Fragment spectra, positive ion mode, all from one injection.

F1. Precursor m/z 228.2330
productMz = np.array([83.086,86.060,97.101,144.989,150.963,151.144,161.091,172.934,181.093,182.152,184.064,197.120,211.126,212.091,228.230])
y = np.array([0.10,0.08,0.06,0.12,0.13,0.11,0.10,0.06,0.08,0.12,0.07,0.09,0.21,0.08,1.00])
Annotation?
Tentative composition C14H30NO+. This scan alone may not settle the call. Retention time: 6.3 min.

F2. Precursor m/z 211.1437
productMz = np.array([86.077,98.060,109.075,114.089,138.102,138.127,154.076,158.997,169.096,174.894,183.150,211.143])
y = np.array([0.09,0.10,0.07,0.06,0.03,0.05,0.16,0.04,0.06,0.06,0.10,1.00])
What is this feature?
Composition C11H19N2O2+; not identified further. Retention time: 6.3 min.

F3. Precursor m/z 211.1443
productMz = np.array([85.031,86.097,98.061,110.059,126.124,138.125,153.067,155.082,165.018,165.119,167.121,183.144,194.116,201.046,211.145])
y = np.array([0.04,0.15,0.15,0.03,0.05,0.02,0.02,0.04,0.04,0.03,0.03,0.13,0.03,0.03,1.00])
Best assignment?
Composition C11H19N2O2+; not identified further. Retention time: 6.3 min.

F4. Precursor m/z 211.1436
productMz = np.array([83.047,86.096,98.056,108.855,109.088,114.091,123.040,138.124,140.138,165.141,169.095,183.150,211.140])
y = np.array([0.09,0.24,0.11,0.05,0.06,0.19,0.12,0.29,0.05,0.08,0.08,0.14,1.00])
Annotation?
Losses from the precursor: C3H6 to 169.095. Low-mass fragments fit 86.096 C5H12N+. Formula: undetermined. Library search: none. Retention time: 6.4 min.

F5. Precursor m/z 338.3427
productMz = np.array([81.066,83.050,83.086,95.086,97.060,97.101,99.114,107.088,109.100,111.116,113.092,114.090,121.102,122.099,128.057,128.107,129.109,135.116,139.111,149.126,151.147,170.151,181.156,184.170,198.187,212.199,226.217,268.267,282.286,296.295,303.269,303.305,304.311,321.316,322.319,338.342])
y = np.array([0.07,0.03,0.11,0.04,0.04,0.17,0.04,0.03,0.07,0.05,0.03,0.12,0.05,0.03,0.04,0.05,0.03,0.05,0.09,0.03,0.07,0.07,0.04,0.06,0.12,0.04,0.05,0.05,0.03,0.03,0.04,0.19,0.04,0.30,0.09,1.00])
assignment = ["","C5H7O+","C6H11+","C7H11+","","C7H13+","","","C8H13+","C8H15+","","C6H12NO+","C9H13+","","","C7H14NO+","","C10H15+","C9H15O+ (loss of C13H29N)","","C11H19+ (loss of C11H25NO)","","","","","C13H26NO+ (loss of C9H18)","C14H28NO+ (loss of C8H16)","","","C19H38NO+ (loss of C3H6)","","C22H39+ (loss of H2O + NH3)","","C22H41O+ (loss of NH3)","","C22H44NO+ precursor"]
What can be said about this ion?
Tentatively the lipid FA 22:1 amide (C22H43NO, [M+H]+). Confidence 0.54. Retention time: 7.8 min.

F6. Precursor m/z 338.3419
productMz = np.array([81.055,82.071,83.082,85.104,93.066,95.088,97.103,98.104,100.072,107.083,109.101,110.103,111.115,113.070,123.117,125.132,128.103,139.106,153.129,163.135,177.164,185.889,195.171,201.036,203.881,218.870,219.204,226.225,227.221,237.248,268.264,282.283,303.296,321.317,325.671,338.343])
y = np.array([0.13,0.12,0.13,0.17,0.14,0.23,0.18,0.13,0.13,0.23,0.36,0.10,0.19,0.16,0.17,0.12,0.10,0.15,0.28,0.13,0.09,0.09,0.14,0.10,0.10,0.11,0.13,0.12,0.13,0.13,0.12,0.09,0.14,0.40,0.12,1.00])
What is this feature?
Composition C22H44NO+; not identified further. Much of the strong signal is not assigned to this ion. Retention time: 7.8 min.

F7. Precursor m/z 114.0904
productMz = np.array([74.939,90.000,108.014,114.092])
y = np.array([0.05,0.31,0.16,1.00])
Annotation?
Tentative composition C6H12NO+. Retention time: 8.2 min.

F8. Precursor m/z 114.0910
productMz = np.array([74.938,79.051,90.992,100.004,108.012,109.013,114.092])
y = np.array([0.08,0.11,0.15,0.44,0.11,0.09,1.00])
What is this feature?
Tentative composition C6H12NO+. This scan alone may not settle the call. Retention time: 8.2 min.

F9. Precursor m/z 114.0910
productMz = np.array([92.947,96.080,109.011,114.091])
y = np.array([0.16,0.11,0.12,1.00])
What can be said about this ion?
Ion C6H12NO+, likely [M+H]+ of C6H11NO; structure open. Retention time: 8.3 min.

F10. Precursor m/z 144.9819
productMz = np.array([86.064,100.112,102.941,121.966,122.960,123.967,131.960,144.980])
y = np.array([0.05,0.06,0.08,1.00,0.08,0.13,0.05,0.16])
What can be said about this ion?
Reads as inorganic or metal-containing ion. Confidence 0.80. Retention time: 8.3 min.

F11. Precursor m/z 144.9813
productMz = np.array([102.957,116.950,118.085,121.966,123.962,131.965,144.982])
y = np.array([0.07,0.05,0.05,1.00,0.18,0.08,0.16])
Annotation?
Reads as inorganic or metal-containing ion. Confidence 0.80. Retention time: 8.4 min.

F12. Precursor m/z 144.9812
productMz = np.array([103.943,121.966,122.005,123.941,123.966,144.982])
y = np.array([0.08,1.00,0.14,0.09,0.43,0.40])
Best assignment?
Tentative composition C2H7ClO3P+. Much of the strong signal is not assigned to this ion. Retention time: 8.4 min.

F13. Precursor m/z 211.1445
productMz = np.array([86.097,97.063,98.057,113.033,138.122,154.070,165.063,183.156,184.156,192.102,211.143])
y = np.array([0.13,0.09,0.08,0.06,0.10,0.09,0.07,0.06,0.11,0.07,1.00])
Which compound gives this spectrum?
Tentative composition C11H19N2O2+. Retention time: 8.4 min.

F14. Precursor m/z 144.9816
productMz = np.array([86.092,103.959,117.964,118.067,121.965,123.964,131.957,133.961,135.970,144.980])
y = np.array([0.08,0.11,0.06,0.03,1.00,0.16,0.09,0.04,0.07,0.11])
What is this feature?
Reads as inorganic or metal-containing ion. Confidence 0.80. Retention time: 8.4 min.

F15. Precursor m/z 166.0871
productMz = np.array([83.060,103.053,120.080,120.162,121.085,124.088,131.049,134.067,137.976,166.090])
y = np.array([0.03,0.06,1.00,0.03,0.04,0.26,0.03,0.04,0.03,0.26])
assignment = ["","C8H7+ (loss of CH5NO2)","C8H10N+ phenylalanine immonium","","","","","","",""]
Identity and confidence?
[M+H]+ of C9H11NO2, probably Phenylalanine, NC(Cc1ccccc1)C(=O)O. Confidence 0.74. Retention time: 8.5 min.
Ranked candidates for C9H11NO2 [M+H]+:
0.74 Phenylalanine, NC(Cc1ccccc1)C(=O)O
0.26 none of these

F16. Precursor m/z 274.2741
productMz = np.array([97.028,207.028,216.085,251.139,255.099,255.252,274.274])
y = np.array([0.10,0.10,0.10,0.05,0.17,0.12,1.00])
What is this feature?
Tentative composition C16H36NO2+. Retention time: 8.5 min.

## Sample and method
Species named by the depositors: Homo sapiens
MS platform: maXis
Setting: anaerobic
Medium: reinforced clostridial medium
Method: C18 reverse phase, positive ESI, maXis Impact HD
Extract: SPE, 100% methanol elution
Material: culture supernatant
Strain: Bacteroides sp. 1 1 30
Data set: HMP cultures full set
Accession: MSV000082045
